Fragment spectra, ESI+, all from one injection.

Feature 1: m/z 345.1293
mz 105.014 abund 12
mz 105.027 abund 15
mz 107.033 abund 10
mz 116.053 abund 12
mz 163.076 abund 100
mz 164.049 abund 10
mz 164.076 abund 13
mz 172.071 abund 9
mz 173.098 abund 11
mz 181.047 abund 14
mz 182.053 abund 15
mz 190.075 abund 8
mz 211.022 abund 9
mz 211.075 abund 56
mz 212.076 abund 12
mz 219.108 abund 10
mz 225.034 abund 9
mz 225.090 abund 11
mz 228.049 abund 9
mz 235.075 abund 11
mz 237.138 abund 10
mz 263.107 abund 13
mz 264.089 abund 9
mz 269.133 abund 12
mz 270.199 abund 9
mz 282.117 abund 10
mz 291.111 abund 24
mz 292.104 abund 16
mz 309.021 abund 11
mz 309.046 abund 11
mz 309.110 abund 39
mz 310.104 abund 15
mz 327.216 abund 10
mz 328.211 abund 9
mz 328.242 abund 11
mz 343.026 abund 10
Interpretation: Best ion formula, uncertain: C19H21O6+. A better scan would help confirm this. RT = 2.7 min

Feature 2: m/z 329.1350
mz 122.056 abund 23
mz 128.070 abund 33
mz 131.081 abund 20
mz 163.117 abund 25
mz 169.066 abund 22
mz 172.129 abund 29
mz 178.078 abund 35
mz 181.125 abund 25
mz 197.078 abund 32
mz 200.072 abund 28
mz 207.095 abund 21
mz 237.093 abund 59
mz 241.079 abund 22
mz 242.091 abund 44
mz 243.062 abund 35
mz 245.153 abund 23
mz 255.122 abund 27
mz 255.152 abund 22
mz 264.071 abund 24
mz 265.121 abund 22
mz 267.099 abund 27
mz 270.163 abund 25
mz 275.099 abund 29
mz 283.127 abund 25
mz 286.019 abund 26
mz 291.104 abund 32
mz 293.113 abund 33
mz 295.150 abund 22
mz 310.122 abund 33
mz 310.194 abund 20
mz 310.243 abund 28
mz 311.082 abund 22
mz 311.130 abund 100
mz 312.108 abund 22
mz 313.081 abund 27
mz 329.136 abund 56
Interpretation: Best ion formula, uncertain: C19H21O5+. A better scan would help confirm this. Some main peaks are unassigned, so the spectrum may be mixed. RT = 3.1 min

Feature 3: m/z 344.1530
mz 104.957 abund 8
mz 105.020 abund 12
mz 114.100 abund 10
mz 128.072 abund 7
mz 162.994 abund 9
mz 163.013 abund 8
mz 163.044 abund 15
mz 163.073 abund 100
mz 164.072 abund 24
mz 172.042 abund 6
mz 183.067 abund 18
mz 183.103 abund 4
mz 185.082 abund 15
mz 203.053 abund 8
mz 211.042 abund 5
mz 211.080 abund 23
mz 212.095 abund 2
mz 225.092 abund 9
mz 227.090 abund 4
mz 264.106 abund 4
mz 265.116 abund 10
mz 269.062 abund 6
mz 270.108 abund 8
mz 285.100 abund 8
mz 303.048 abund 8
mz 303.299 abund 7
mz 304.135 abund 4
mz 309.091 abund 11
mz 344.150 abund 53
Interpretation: Best ion formula, uncertain: C20H23O5+. The selected precursor is its M+1 isotope peak. RT = 2.1 min

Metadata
Species: Homo sapiens
Acquired on: maXis
Run details: clinical group: deceased; extract: 80% methanol; method: reverse phase C18, positive ESI, maXis II; material: skin swab; treatment: decomposition of donor body outdoors
Data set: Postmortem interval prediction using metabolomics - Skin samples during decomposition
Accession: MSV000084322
